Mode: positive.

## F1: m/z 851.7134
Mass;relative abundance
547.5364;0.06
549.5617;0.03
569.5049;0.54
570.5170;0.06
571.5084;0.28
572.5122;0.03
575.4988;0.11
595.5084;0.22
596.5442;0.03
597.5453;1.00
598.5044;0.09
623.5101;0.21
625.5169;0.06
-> Composition C53H96NaO6+; not identified further. A better scan would help confirm this. It comes off at 27.4 min.

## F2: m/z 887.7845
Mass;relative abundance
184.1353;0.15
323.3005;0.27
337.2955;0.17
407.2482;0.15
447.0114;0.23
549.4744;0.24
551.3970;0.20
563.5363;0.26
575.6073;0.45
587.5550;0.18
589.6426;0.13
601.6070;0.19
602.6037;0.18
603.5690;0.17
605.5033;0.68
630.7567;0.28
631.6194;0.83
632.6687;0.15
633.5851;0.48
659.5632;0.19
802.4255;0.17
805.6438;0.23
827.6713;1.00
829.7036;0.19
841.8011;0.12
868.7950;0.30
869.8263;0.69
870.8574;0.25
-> Composition C55H103N2O6+; not identified further. Another ion of the same compound would help confirm this. It comes off at 27.4 min.

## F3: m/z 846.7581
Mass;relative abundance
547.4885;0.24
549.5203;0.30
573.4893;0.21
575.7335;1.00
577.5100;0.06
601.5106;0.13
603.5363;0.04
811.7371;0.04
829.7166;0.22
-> Best ion formula, uncertain: C53H100NO6+. It comes off at 27.4 min.

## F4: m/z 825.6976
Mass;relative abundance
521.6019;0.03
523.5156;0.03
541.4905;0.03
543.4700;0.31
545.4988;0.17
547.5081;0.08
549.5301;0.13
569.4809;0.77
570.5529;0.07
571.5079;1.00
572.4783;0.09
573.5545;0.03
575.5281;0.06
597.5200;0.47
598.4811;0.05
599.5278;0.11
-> Best ion formula, uncertain: C51H94NaO6+. It comes off at 27.5 min.
Peak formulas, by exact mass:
- 547.5081 = C34H68NaO3+
- 569.4809 = C34H65O6+
- 571.5079 = C36H68NaO3+
- 575.5281 = C34H71O6+
- 599.5278 = C36H71O6+

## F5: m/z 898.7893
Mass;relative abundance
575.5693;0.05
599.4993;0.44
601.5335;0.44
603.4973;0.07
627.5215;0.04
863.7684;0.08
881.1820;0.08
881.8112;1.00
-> Best ion formula, uncertain: C57H104NO6+. Some main peaks are unassigned, so the spectrum may be mixed. It comes off at 27.5 min.

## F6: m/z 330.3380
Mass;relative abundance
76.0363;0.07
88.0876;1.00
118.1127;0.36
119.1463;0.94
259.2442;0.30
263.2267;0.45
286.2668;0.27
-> Best ion formula, uncertain: C20H44NO2+. Some main peaks are unassigned, so the spectrum may be mixed. It comes off at 27.5 min.

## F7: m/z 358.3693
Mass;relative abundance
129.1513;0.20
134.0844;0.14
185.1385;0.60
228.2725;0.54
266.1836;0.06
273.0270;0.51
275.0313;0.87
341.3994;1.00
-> Best ion formula, uncertain: C22H48NO2+. It comes off at 27.5 min.

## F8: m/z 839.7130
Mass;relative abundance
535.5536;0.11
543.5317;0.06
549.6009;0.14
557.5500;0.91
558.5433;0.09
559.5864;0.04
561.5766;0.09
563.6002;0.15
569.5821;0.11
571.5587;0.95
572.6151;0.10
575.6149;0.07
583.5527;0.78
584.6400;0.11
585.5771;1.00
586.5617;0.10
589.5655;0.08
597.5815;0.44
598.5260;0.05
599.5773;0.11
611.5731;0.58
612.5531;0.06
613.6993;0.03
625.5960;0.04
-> Best ion formula, uncertain: C52H96NaO6+. Another ion of the same compound would help confirm this. It comes off at 27.6 min.

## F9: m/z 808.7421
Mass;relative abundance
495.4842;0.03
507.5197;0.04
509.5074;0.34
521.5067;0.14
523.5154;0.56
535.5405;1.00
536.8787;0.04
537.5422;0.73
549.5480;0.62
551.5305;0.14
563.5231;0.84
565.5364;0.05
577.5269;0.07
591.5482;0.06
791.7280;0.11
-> Best ion formula, uncertain: C50H98NO6+. It comes off at 27.6 min.

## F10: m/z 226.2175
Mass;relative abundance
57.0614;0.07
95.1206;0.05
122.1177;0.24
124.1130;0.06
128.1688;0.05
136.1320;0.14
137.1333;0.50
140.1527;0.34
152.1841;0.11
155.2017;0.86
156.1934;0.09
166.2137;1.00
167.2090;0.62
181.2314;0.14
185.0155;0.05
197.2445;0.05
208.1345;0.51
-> Best ion formula, uncertain: C14H28NO+. A better scan would help confirm this. Some main peaks are unassigned, so the spectrum may be mixed. It comes off at 27.6 min.

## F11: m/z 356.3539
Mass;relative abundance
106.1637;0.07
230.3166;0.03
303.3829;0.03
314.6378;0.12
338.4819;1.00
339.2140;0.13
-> Composition C22H46NO2+; not identified further. Some main peaks are unassigned, so the spectrum may be mixed. It comes off at 27.7 min.

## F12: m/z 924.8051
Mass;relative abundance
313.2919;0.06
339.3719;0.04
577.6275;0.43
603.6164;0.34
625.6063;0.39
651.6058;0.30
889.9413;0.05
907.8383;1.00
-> Best ion formula, uncertain: C59H106NO6+. It comes off at 27.7 min.

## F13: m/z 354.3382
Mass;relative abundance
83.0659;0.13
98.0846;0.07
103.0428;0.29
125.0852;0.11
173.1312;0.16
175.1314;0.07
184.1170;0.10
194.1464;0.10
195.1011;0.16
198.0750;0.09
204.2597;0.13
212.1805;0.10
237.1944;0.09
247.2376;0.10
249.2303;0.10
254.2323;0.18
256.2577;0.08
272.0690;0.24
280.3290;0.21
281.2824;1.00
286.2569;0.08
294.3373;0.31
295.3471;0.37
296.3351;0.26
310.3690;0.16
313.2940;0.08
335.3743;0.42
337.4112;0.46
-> Best ion formula, uncertain: C22H44NO2+. Some main peaks are unassigned, so the spectrum may be mixed. It comes off at 27.7 min.

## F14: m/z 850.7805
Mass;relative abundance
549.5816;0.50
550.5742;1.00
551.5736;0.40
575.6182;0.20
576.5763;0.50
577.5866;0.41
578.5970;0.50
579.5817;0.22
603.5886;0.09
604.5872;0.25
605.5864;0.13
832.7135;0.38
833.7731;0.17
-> Best ion formula, uncertain: C53H102NO6+. What was isolated is the M+2 isotope of that ion. It comes off at 27.8 min.

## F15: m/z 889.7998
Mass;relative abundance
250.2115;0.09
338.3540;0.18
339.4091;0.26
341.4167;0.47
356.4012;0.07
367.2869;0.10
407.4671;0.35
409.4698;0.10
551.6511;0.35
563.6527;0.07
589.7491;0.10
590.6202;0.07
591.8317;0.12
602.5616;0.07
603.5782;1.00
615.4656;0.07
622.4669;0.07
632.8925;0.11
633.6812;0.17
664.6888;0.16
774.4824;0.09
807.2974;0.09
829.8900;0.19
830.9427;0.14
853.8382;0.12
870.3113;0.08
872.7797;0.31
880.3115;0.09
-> Best ion formula, uncertain: C55H105N2O6+. Another ion of the same compound would help confirm this. It comes off at 27.8 min.

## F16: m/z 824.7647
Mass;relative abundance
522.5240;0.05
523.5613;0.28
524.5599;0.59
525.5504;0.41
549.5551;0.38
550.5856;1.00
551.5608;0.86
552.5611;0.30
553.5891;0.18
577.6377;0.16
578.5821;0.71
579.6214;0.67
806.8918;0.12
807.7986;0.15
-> Best ion formula, uncertain: C51H100NO6+. What was isolated is the M+2 isotope of that ion. It comes off at 27.8 min.

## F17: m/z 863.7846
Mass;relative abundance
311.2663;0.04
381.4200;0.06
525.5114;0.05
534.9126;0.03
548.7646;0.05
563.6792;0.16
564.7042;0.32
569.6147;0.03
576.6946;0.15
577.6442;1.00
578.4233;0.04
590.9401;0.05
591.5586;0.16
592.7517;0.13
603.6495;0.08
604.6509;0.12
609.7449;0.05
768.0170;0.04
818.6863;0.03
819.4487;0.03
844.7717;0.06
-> Best ion formula, uncertain: C53H103N2O6+. Another ion of the same compound would help confirm this. It comes off at 27.8 min.

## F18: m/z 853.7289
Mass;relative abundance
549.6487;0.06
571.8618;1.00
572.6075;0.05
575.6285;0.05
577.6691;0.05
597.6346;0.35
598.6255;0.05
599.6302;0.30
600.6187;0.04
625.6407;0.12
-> Composition C53H98NaO6+; not identified further. A better scan would help confirm this. It comes off at 27.8 min.

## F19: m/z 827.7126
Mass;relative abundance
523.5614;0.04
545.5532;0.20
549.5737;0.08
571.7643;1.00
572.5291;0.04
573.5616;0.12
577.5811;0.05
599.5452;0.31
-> Composition C51H96NaO6+; not identified further. A better scan would help confirm this. Some main peaks are unassigned, so the spectrum may be mixed. It comes off at 27.9 min.

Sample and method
Species: Homo sapiens
Mass spectrometer: LTQ Orbitrap Velos
Time: 48 h
Material: cells
Strain: HEK293T
Treatment: viral protein ORF3a plasmid
Title: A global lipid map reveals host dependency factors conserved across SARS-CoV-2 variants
